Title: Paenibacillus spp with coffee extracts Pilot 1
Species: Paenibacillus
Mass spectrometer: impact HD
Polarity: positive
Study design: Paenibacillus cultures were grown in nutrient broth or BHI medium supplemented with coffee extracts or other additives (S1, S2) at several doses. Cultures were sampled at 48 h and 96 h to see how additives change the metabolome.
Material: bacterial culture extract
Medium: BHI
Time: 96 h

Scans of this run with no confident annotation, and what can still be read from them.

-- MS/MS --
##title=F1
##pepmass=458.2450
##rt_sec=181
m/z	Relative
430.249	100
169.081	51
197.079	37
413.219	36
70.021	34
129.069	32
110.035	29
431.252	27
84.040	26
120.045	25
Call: Precursor loses CO to 430.249. By mass alone: 129.069 C10H9+.

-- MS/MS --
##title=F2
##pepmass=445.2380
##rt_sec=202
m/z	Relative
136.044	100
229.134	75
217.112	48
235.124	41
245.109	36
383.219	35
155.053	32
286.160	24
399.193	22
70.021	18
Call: Probably not a sample metabolite as such: magnesium adduct ion, MgC17H38N2O8Na+.

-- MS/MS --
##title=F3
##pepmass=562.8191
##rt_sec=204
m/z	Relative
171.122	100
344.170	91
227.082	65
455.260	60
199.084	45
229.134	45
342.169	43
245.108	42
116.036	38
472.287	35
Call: Not annotated.

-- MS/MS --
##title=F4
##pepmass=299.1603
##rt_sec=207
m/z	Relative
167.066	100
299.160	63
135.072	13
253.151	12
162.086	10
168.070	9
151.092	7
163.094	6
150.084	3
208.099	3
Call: Formula candidates: C14H23N2O5+ (score 0.09, explains 34%).

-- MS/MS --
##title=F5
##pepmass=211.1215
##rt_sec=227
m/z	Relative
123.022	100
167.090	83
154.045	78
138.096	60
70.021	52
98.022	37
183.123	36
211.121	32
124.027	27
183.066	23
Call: Unassigned.

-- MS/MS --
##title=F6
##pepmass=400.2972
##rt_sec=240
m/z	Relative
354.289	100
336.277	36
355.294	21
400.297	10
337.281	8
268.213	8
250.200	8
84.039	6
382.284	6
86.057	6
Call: Formula candidates: C24H38N3O2+ (score 0.75, explains 46%). The first would be C24H37N3O2 as [M+H]+. If C24H38N3O2+: main product ions: 382.284 C24H36N3O+, 354.289 C23H36N3+.

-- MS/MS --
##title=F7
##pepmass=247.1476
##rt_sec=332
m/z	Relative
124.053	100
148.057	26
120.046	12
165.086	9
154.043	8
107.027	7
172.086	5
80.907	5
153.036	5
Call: Formula candidates: C11H23N2O2S+ (score 0.09, explains 37%).

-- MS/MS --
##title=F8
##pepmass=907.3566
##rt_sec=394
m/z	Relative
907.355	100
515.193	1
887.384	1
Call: Best ion formula, uncertain: C42H60NaO20+. This scan alone may not settle the call.

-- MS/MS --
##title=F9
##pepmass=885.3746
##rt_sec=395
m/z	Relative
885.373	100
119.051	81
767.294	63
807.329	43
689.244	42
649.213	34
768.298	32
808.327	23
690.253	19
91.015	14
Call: Best ion formula, uncertain: C42H61O20+. This ion alone may not settle the call.

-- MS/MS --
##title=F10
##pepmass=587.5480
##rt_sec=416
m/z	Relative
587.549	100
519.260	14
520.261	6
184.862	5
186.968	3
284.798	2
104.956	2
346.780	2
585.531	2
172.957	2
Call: Reads as inorganic or metal-containing ion. This scan alone may not settle the call.

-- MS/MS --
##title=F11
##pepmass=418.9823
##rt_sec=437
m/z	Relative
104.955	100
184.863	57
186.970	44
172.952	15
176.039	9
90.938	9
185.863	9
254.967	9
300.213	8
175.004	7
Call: Reads as inorganic or metal-containing ion.

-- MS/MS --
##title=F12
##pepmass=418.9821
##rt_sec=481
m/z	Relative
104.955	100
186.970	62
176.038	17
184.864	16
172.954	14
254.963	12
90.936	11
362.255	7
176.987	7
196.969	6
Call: Reads as inorganic or metal-containing ion.

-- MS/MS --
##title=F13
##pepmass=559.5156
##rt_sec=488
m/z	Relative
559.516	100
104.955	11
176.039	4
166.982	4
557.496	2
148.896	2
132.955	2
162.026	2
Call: Reads as inorganic or metal-containing ion.

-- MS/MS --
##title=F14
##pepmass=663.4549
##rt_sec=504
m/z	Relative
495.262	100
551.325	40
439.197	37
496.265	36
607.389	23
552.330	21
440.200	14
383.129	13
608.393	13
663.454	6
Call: Best ion formula, uncertain: C42H64O4P+. This spectrum alone may not be enough to confirm it.

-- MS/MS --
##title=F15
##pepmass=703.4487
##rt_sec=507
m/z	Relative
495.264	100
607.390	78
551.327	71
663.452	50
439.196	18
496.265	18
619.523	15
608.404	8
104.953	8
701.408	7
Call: Best ion formula, uncertain: C42H65NaO5P+.

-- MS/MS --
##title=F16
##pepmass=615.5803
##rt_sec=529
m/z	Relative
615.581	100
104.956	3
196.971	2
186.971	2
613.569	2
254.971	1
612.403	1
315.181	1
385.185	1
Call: Reads as inorganic or metal-containing ion.

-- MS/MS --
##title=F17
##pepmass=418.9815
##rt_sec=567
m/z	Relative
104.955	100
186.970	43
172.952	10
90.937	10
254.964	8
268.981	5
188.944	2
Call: Reads as inorganic or metal-containing ion.

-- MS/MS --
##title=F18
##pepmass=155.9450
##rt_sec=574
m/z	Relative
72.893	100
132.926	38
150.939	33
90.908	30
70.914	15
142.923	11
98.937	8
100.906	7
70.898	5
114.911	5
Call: Reads as inorganic or metal-containing ion.

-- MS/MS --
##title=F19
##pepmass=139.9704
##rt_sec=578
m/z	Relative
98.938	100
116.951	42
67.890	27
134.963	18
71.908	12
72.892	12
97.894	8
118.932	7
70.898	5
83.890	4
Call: Reads as inorganic or metal-containing ion.

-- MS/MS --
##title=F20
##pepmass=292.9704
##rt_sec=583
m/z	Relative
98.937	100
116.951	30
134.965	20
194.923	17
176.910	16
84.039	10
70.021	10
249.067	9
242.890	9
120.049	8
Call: Reads as inorganic or metal-containing ion. This scan alone may not settle the call.

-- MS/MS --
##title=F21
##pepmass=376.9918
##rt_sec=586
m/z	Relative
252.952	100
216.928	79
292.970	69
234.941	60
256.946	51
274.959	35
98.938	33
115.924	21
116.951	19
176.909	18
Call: Reads as inorganic or metal-containing ion.

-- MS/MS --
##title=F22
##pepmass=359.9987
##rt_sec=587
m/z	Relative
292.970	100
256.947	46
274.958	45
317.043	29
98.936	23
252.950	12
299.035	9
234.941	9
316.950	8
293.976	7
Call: Reads as inorganic or metal-containing ion.

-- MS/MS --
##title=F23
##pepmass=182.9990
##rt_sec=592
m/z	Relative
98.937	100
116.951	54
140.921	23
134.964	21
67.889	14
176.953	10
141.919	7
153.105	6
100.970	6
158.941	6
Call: Reads as inorganic or metal-containing ion.

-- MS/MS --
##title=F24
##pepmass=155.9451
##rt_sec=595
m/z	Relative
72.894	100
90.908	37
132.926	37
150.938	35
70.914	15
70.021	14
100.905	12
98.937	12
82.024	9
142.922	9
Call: Reads as inorganic or metal-containing ion.
